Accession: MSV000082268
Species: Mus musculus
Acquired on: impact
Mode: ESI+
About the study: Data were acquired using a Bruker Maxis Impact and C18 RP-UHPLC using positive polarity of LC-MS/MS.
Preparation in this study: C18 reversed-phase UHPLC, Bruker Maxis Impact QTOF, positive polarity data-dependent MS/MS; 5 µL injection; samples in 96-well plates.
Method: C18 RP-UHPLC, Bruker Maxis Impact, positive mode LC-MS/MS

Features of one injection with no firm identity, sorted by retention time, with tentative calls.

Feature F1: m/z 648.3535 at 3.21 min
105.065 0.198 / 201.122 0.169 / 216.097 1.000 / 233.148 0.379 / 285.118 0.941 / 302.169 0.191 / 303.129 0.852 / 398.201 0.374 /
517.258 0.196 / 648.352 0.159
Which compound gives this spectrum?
Ion C27H50N7O11+, likely [M+H]+ of C27H49N7O11; structure open.
Fragment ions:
m/z 648.352 precursor
m/z 517.258 C21H37N6O9+ loss of C6H13NO2
m/z 233.148 C10H21N2O4+
m/z 216.097 C8H14N3O4+
m/z 201.122 C9H17N2O3+
m/z 105.065 C3H9N2O2+

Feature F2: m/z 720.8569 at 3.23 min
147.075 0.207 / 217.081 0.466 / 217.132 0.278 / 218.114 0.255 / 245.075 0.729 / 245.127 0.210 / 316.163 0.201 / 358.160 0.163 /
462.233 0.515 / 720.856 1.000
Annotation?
Small ions: 147.075 C5H11N2O3+. Formula: undetermined. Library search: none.

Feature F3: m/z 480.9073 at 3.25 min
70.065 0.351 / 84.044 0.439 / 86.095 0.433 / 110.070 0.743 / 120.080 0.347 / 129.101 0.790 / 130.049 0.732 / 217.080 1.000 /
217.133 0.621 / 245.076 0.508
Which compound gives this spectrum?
Small ions: 86.095 C5H12N+, 70.065 C4H8N+. Possible markers: 86.095 (leucine or isoleucine immonium), 70.065 (proline immonium). Formula: undetermined. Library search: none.

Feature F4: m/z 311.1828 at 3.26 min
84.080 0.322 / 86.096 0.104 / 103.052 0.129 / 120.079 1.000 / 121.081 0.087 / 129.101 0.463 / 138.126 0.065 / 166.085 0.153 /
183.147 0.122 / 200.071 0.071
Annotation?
Small ions: 86.096 C5H12N+, 84.080 C5H10N+. Possible markers: 84.080 (lysine or pipecolate immonium). Formula: undetermined. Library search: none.

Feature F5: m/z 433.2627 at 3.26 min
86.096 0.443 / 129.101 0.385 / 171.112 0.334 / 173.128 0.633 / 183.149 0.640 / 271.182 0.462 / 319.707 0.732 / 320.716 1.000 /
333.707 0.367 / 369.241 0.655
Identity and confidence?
Small ions: 86.096 C5H12N+. Possible markers: 86.096 (leucine or isoleucine immonium). Formula: undetermined. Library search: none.

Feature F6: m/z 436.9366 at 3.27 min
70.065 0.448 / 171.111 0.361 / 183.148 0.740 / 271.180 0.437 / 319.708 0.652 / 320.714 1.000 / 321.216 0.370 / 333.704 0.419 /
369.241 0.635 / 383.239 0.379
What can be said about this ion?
Small ions: 70.065 C4H8N+. Possible markers: 70.065 (proline immonium). Formula: undetermined. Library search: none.

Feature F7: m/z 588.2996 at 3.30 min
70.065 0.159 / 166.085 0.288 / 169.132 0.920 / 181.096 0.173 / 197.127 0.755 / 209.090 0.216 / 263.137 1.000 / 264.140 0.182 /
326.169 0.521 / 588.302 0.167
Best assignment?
Likely CC(C)C(NC(=O)C1CCCN1)C(=O)NC(CCC(=O)O)C(=O)N1CCCC1C(=O)NC(Cc1ccccc1)C(=O)O or a close isomer (C29H41N5O8, [M+H]+). Class: Polypeptides.
Fragment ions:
m/z 588.302 precursor
m/z 326.169 C15H24N3O5+
m/z 197.127 C10H17N2O2+
m/z 181.096 C9H13N2O2+
m/z 169.132 C9H17N2O+
m/z 70.065 C4H8N+
Candidates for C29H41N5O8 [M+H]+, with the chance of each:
0.79 CC(C)C(NC(=O)C1CCCN1)C(=O)NC(CCC(=O)O)C(=O)N1CCCC1C(=O)NC(Cc1ccccc1)C(=O)O
0.21 none of these

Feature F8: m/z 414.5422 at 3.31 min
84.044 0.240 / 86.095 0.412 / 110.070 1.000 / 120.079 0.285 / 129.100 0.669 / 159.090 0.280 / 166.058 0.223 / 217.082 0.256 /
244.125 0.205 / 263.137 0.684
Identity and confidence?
Small ions: 86.095 C5H12N+, 84.044 C4H6NO+. Possible markers: 86.095 (leucine or isoleucine immonium), 84.044 (glutamate or glutamine fragment). Formula: undetermined. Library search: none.

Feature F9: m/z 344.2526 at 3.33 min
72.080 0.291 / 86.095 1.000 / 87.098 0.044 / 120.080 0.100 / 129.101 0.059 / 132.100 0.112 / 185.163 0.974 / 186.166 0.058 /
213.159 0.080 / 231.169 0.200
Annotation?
Tentatively Val-Leu-Ile, CCC(C)C(NC(=O)C(CC(C)C)NC(=O)C(N)C(C)C)C(=O)O or a related isomer (C17H33N3O4, [M+H]+). Class: Polypeptides.
Fragment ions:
m/z 231.169 C11H23N2O3+ loss of C6H11NO
m/z 213.159 C11H21N2O2+ loss of C6H13NO2
m/z 185.163 C10H21N2O+ loss of C7H13NO3
m/z 129.101 C6H13N2O+
m/z 86.095 C5H12N+
m/z 72.080 C4H10N+
Candidates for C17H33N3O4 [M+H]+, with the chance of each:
0.06 Val-Ile-Ile, CCC(C)C(NC(=O)C(NC(=O)C(N)C(C)C)C(C)CC)C(=O)O
0.04 Val-Ile-Leu, CCC(C)C(NC(=O)C(N)C(C)C)C(=O)NC(CC(C)C)C(=O)O
0.03 Val-Leu-Ile, CCC(C)C(NC(=O)C(CC(C)C)NC(=O)C(N)C(C)C)C(=O)O
0.87 none of these

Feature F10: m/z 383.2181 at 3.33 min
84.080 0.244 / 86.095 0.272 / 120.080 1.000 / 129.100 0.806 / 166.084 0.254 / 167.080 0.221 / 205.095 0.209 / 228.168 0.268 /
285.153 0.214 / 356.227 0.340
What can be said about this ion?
Small ions: 86.095 C5H12N+, 84.080 C5H10N+. Possible markers: 86.095 (leucine or isoleucine immonium), 84.080 (lysine or pipecolate immonium). Formula: undetermined. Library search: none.

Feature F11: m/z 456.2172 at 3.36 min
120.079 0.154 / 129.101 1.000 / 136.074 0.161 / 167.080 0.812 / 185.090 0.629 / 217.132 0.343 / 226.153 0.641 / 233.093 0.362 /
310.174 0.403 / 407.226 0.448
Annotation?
Formula: undetermined. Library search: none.

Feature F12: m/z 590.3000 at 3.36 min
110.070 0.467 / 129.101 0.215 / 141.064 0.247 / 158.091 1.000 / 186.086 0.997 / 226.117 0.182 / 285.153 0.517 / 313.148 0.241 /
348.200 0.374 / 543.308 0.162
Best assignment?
Formula: undetermined. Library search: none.

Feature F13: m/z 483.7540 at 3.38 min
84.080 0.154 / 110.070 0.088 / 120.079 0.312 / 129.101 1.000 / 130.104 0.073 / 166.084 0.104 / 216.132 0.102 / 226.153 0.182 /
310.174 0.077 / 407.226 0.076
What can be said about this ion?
Small ions: 84.080 C5H10N+. Possible markers: 84.080 (lysine or pipecolate immonium). Formula: undetermined. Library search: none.

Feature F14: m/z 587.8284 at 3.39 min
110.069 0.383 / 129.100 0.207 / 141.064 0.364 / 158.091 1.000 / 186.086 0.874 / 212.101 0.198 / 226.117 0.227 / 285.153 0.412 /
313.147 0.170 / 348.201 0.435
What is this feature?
Formula: undetermined. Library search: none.

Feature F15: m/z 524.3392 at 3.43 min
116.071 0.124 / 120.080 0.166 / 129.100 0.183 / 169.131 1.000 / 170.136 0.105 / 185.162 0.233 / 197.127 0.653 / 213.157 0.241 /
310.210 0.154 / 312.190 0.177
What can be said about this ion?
Small ions: 116.071 C5H10NO2+. Formula: undetermined. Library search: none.

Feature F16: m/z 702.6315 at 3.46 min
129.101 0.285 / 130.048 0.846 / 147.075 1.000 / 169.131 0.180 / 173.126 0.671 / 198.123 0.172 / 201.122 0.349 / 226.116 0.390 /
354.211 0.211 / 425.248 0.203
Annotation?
Formula: undetermined. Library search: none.

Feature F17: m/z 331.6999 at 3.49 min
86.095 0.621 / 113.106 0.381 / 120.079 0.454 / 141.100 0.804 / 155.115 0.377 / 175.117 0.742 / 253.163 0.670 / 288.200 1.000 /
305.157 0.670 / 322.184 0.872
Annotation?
Small ions: 86.095 C5H12N+. Possible markers: 86.095 (leucine or isoleucine immonium). Formula: undetermined. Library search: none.

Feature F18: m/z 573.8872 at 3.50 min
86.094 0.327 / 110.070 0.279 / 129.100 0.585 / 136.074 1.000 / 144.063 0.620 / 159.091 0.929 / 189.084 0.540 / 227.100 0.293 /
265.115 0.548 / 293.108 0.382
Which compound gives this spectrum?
Formula: undetermined. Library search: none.

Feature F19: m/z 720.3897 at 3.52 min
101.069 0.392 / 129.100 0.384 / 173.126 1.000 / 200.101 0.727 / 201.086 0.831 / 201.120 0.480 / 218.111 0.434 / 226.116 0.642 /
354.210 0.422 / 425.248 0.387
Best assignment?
Formula: undetermined. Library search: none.

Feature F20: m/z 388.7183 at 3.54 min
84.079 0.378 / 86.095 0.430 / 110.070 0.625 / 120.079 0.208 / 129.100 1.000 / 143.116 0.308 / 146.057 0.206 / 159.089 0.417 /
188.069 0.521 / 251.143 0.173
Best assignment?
Small ions: 84.079 C5H10N+. Possible markers: 84.079 (lysine or pipecolate immonium). Formula: undetermined. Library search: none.

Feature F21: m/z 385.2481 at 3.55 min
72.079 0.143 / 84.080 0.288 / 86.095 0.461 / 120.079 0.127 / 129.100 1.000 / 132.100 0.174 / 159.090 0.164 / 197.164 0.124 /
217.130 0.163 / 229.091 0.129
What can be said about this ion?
Small ions: 84.080 C5H10N+. Possible markers: 84.080 (lysine or pipecolate immonium). Formula: undetermined. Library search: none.

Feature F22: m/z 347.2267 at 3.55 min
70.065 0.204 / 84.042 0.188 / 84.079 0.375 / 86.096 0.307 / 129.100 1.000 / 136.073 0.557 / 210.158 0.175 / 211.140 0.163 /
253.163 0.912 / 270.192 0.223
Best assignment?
Small ions: 86.096 C5H12N+, 70.065 C4H8N+. Possible markers: 86.096 (leucine or isoleucine immonium), 70.065 (proline immonium). Formula: undetermined. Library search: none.

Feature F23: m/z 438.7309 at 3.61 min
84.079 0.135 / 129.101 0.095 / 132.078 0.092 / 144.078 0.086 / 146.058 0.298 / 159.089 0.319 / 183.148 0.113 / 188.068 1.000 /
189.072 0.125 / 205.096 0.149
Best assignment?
Small ions: 84.079 C5H10N+. Formula: undetermined. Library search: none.

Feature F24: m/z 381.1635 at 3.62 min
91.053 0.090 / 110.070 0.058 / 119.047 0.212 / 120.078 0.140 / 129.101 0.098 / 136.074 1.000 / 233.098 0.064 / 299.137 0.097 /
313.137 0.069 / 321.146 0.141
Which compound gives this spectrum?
Tentative composition C18H25N2O7+.
Fragment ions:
m/z 313.137 C14H21N2O6+ loss of C4H4O
m/z 299.137 C17H19N2O3+ loss of CH6O4
m/z 129.101 C6H13N2O+
m/z 91.053 C7H7+

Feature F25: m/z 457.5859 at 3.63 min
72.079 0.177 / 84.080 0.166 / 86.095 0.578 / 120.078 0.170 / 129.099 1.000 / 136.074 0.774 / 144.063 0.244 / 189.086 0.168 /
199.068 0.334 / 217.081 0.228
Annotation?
Small ions: 86.095 C5H12N+, 84.080 C5H10N+. Possible markers: 86.095 (leucine or isoleucine immonium), 84.080 (lysine or pipecolate immonium). Formula: undetermined. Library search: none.

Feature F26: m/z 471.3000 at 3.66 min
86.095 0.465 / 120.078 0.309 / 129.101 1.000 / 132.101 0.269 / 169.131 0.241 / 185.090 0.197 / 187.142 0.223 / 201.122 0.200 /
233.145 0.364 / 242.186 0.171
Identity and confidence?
Small ions: 86.095 C5H12N+. Possible markers: 86.095 (leucine or isoleucine immonium). Formula: undetermined. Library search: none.

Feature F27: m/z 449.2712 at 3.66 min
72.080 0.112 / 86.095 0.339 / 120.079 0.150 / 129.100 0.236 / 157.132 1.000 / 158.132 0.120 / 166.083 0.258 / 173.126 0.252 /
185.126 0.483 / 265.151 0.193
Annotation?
Small ions: 86.095 C5H12N+, 72.080 C4H10N+. Possible markers: 86.095 (leucine or isoleucine immonium). Formula: undetermined. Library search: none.

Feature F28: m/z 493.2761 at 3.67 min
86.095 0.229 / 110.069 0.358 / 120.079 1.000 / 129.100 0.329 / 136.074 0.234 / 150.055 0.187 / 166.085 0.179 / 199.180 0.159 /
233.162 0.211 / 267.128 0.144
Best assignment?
Small ions: 86.095 C5H12N+. Possible markers: 86.095 (leucine or isoleucine immonium). Formula: undetermined. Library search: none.

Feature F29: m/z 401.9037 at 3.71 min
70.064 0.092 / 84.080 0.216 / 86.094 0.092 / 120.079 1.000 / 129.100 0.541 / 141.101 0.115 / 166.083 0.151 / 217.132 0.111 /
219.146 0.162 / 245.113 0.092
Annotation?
Small ions: 84.080 C5H10N+, 70.064 C4H8N+. Possible markers: 84.080 (lysine or pipecolate immonium). Formula: undetermined. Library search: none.

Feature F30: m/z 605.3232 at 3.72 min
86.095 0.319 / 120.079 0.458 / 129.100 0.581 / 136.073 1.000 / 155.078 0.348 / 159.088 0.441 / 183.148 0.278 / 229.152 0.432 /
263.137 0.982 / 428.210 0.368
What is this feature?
Small ions: 86.095 C5H12N+. Possible markers: 86.095 (leucine or isoleucine immonium). Formula: undetermined. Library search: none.
